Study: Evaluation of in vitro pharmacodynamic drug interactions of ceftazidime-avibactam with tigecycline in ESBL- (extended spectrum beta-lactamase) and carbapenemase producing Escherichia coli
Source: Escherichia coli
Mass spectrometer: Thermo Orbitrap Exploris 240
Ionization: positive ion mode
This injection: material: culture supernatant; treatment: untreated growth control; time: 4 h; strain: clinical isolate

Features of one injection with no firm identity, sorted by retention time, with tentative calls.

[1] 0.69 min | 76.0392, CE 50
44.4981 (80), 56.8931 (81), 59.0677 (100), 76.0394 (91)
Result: Ion formula probably C2H6NO2+. A better scan would help confirm this. Some main peaks are unassigned, so the spectrum may be mixed.

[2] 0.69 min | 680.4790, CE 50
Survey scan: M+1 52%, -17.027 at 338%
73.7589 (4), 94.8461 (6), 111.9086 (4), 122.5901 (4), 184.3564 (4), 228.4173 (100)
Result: Ion formula probably C42H67NO4P+. A better scan would help confirm this. Some main peaks are unassigned, so the spectrum may be mixed.

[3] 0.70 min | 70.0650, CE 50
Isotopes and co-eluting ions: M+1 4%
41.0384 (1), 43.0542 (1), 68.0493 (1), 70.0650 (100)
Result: Ion formula C4H8N+; adduct and structure open. Confidence 0.99.
Assigned peaks: 41.0384: C3H5+ loss of CH3N; 43.0542: C3H7+ loss of HCN; 70.0650: C4H8N+ precursor

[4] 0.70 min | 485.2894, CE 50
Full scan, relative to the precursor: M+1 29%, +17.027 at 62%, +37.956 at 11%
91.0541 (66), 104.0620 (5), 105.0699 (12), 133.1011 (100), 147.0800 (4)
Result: [M+H]+ of C29H40O6, probably CCCc1ccc(C2OC(C(O)CO)C3OC(c4ccc(CCC)cc4)OC(CCC)C3O2)cc1. Likely class: Benzene and substituted derivatives. Confidence 0.82.
Assigned peaks: 91.0541: C7H7+ benzyl/tropylium; 105.0699: C8H9+; 133.1011: C10H13+
Structure candidates for C29H40O6 [M+H]+, most likely first: CCCc1ccc(C2OC(C(O)CO)C3OC(c4ccc(CCC)cc4)OC(CCC)C3O2)cc1, p=0.82; other, p=0.18

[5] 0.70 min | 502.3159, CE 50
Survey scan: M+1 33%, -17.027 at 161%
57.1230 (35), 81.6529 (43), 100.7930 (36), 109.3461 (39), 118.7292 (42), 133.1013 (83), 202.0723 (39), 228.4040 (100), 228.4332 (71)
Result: Ion formula probably C29H44NO6+. A better scan would help confirm this. Some main peaks are unassigned, so the spectrum may be mixed.

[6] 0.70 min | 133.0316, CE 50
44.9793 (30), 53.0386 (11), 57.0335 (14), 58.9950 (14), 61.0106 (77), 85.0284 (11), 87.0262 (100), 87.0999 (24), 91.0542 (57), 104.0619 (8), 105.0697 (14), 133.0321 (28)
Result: C5H9O2S+; most likely C5H8O2S as [M+H]+. No structure assigned. Confidence 0.70. The spectrum may be mixed.
Assigned peaks: 44.9793: CHS+ loss of C4H8O2; 53.0386: C4H5+ loss of CH4O2S; 57.0335: C3H5O+ loss of C2H4OS; 58.9950: C2H3S+ loss of C3H6O2; 61.0106: C2H5S+ loss of C3H4O2; 85.0284: C4H5O2+ loss of CH4S; 87.0262: C4H7S+ loss of CH2O2; 133.0321: C5H9O2S+ precursor
Structure candidates for C5H8O2S [M+H]+, most likely first: 3-methylsulfanyloxolan-2-one, CSC1CCOC1=O, p=0.18; other, p=0.82

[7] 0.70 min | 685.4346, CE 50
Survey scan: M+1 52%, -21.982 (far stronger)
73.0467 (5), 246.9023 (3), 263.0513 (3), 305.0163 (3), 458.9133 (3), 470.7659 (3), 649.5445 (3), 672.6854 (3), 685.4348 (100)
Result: Ion formula C42H63NaO4P+; adduct and structure open. Another ion of the same compound would help confirm this.

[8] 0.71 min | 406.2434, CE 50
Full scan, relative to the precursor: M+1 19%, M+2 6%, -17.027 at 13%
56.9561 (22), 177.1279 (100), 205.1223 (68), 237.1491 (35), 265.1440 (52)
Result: C19H36NO8+; most likely C19H32O8 as [M+NH4]+. No structure assigned. A better scan would help confirm this. Confidence 0.71.
Assigned peaks: 177.1279: C12H17O+; 205.1223: C13H17O2+

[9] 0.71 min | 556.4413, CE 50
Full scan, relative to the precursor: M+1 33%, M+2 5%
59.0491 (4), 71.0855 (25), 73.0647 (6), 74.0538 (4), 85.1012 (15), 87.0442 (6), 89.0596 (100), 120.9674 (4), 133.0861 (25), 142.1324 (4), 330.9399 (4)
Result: [M+NH4]+ of C28H58O9; probably Octaethylene glycol monododecyl ether, CCCCCCCCCCCCOCCOCCOCCOCCOCCOCCOCCOCCO or a near isomer. Likely class: Organooxygen compounds. Confidence 0.72.
Assigned peaks: 59.0491: C3H7O+; 71.0855: C5H11+; 73.0647: C4H9O+; 85.1012: C6H13+; 87.0442: C4H7O2+; 89.0596: C4H9O2+; 133.0861: C6H13O3+
Structure candidates for C28H58O9 [M+NH4]+, most likely first: Octaethylene glycol monododecyl ether, CCCCCCCCCCCCOCCOCCOCCOCCOCCOCCOCCOCCO, p=0.72; other, p=0.28

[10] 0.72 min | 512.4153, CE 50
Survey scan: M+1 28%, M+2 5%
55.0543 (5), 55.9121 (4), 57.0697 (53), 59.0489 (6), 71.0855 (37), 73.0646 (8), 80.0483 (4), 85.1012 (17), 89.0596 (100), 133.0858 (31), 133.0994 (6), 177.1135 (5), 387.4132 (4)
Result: [M+NH4]+ of C26H54O8; a weak lead is Dodecylheptaglycol, CCCCCCCCCCCCOCCOCCOCCOCCOCCOCCOCCO or something close to it. Likely class: Organooxygen compounds. Confidence 0.52.
Assigned peaks: 55.0543: C4H7+; 57.0697: C4H9+; 59.0489: C3H7O+; 71.0855: C5H11+; 73.0646: C4H9O+; 85.1012: C6H13+; 89.0596: C4H9O2+; 133.0858: C6H13O3+
Structure candidates for C26H54O8 [M+NH4]+, most likely first: Dodecylheptaglycol, CCCCCCCCCCCCOCCOCCOCCOCCOCCOCCOCCO, p=0.52; other, p=0.48

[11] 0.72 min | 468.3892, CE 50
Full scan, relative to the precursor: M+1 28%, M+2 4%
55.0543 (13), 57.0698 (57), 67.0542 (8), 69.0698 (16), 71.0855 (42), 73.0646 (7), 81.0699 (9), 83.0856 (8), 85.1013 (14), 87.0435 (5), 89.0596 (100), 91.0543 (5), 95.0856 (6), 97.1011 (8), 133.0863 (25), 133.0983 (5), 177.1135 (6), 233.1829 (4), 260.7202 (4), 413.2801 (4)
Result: [M+NH4]+ of C24H50O7; a weak lead is Hexaethylene glycol monododecyl ether, CCCCCCCCCCCCOCCOCCOCCOCCOCCOCCO or something close to it. Confidence 0.54.
Assigned peaks: 55.0543: C4H7+; 57.0698: C4H9+; 67.0542: C5H7+; 69.0698: C5H9+; 71.0855: C5H11+; 73.0646: C4H9O+; 81.0699: C6H9+; 83.0856: C6H11+; 85.1013: C6H13+; 87.0435: C4H7O2+; 91.0543: C7H7+; 95.0856: C7H11+; 97.1011: C7H13+
Structure candidates for C24H50O7 [M+NH4]+, most likely first: Hexaethylene glycol monododecyl ether, CCCCCCCCCCCCOCCOCCOCCOCCOCCOCCO, p=0.54; other, p=0.46

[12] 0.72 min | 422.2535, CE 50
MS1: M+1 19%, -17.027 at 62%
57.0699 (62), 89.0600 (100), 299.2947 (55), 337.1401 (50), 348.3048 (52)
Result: Ion formula probably C23H36NO6+. A better scan would help confirm this. Confidence 0.90.
Assigned peaks: 57.0699: C4H9+

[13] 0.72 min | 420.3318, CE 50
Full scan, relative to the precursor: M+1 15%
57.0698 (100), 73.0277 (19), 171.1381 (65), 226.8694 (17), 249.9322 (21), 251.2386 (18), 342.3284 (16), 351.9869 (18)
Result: Ion formula probably C22H46NO6+. A better scan would help confirm this. Confidence 0.85.
Assigned peaks: 57.0698: C4H9+; 73.0277: C3H5O2+; 171.1381: C10H19O2+
Structure candidates for C22H42O6 [M+NH4]+, most likely first: Triethylene glycol bis(2-ethylhexanoate), CCCCC(CC)C(=O)OCCOCCOCCOC(=O)C(CC)CCCC, p=0.16; other, p=0.84

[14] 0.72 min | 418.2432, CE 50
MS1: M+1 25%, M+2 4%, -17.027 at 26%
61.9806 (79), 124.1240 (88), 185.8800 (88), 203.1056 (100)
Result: C20H36NO8+; most likely C20H32O8 as [M+NH4]+. No structure assigned. A better scan would help confirm this. Confidence 0.78.
Assigned peaks: 203.1056: C13H15O2+

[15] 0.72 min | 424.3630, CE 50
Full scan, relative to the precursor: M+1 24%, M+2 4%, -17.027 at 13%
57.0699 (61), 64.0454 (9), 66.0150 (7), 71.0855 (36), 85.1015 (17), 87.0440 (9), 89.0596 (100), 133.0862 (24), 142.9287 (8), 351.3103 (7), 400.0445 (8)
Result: [M+NH4]+ of C22H46O6; a weak lead is Laureth-5, CCCCCCCCCCCCOCCOCCOCCOCCOCCO or something close to it. Likely class: Organooxygen compounds. Confidence 0.56.
Assigned peaks: 57.0699: C4H9+; 71.0855: C5H11+; 85.1015: C6H13+; 87.0440: C4H7O2+
Structure candidates for C22H46O6 [M+NH4]+, most likely first: Laureth-5, CCCCCCCCCCCCOCCOCCOCCOCCOCCO, p=0.56; CCCCCCCCC(C)CCOCCOCCOCCOCCOCCO, p=0.05; CCCCCCC(C)CCCCOCCOCCOCCOCCOCCO, p=0.04; CCCCCC(C)CCCCCOCCOCCOCCOCCOCCO, p=0.04; other, p=0.31

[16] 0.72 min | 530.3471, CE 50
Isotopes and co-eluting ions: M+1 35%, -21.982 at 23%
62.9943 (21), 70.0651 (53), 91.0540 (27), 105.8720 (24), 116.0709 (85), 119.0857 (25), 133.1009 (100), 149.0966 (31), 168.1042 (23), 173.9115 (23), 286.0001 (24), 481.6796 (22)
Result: Ion formula probably C31H48NO6+. Confidence 0.55.
Assigned peaks: 70.0651: C4H8N+; 91.0540: C7H7+; 116.0709: C5H10NO2+; 119.0857: C9H11+; 133.1009: C10H13+; 149.0966: C10H13O+

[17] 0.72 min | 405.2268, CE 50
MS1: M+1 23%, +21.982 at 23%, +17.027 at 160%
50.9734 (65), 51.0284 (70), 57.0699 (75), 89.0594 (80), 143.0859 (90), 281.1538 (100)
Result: Ion formula probably C23H33O6+. Another ion of the same compound would help confirm this. Confidence 0.89.
Assigned peaks: 57.0699: C4H9+; 143.0859: C11H11+

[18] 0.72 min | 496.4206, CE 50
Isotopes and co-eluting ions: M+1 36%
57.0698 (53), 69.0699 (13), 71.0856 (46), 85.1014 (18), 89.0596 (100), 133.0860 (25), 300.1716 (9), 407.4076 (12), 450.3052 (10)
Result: [M+NH4]+ of C26H54O7; a weak lead is 3,6,9,12,15,18-Hexaoxadotriacontan-1-ol, CCCCCCCCCCCCCCOCCOCCOCCOCCOCCOCCO or something close to it. Likely class: Organooxygen compounds. Confidence 0.56.
Assigned peaks: 57.0698: C4H9+; 69.0699: C5H9+; 71.0856: C5H11+; 85.1014: C6H13+
Structure candidates for C26H54O7 [M+NH4]+, most likely first: 3,6,9,12,15,18-Hexaoxadotriacontan-1-ol, CCCCCCCCCCCCCCOCCOCCOCCOCCOCCOCCO, p=0.56; other, p=0.44

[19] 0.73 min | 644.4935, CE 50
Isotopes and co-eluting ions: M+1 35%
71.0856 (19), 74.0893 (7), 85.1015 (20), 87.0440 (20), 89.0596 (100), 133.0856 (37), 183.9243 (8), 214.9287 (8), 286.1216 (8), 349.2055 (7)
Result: [M+NH4]+ of C32H66O11; a weak lead is CCCCCCCCCCCCOCCOCCOCCOCCOCCOCCOCCOCCOCCOCCO or something close to it. Likely class: Organooxygen compounds. A better scan would help confirm this. Confidence 0.66.
Assigned peaks: 71.0856: C5H11+; 85.1015: C6H13+; 87.0440: C4H7O2+; 89.0596: C4H9O2+; 133.0856: C6H13O3+
Structure candidates for C32H66O11 [M+NH4]+, most likely first: CCCCCCCCCCCCOCCOCCOCCOCCOCCOCCOCCOCCOCCOCCO, p=0.66; other, p=0.34
